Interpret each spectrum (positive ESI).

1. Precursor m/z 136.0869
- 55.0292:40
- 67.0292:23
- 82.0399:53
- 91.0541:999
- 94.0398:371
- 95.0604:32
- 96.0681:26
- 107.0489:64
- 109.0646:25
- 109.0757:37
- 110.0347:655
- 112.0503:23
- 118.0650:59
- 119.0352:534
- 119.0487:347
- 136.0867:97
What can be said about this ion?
Ion formula C7H10N3+; adduct and structure open. This scan alone may not settle the call. Eluted at 62 s.

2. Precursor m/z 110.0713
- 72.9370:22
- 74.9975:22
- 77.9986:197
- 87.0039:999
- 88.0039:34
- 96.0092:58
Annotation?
Ion formula C5H8N3+; adduct and structure open. This scan alone may not settle the call. Much of the strong signal is not assigned to this ion. Eluted at 62 s.

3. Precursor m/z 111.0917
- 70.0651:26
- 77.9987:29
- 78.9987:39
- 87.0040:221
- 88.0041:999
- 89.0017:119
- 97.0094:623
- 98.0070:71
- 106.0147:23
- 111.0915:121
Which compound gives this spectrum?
Ion formula C6H11N2+; adduct and structure open. This scan alone may not settle the call. Much of the strong signal is not assigned to this ion. Eluted at 62 s.

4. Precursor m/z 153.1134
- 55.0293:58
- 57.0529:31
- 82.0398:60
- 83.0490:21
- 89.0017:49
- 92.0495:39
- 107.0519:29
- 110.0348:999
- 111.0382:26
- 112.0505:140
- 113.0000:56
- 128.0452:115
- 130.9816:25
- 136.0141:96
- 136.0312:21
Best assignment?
Ion formula C7H13N4+; adduct and structure open. This scan alone may not settle the call. Eluted at 63 s.

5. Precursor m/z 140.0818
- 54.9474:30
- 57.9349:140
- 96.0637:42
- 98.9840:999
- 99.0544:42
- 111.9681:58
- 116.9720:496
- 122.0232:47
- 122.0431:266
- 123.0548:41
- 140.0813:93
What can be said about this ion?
Ion formula C6H10N3O+; adduct and structure open. This scan alone may not settle the call. Much of the strong signal is not assigned to this ion. Eluted at 63 s.

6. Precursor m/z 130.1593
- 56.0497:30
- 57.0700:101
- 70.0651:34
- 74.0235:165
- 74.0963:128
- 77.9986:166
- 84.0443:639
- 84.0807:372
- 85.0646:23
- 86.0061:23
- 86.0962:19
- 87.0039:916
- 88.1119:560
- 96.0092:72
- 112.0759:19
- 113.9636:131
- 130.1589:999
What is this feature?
Ion formula C8H20N+; adduct and structure open. Much of the strong signal is not assigned to this ion. Eluted at 63 s.

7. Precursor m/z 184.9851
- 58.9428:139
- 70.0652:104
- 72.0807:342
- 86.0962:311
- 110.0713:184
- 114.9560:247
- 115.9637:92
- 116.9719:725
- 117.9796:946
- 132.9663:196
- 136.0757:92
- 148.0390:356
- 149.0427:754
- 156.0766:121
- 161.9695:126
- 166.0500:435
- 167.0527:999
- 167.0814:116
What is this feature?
Likely siloxane background ion. Estimated probability 0.95. Eluted at 63 s.

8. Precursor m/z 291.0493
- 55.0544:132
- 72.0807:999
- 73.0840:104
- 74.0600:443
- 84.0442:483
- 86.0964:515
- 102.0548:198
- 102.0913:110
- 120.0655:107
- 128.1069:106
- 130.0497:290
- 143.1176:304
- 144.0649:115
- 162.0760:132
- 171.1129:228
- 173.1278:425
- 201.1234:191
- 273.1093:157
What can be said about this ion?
Low-mass fragments fit 162.0760 C6H12NO4+, 144.0649 C6H10NO3+, 130.0497 C5H8NO3+, 120.0655 C4H10NO3+, 102.0548 C4H8NO2+, 86.0964 C5H12N+, 84.0442 C4H6NO+, 74.0600 C3H8NO+, 72.0807 C4H10N+, 55.0544 C4H7+. No formula scored well. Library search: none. Eluted at 63 s.

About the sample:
Sample origin: Mus musculus
Mass spectrometer: Q Exactive
Study: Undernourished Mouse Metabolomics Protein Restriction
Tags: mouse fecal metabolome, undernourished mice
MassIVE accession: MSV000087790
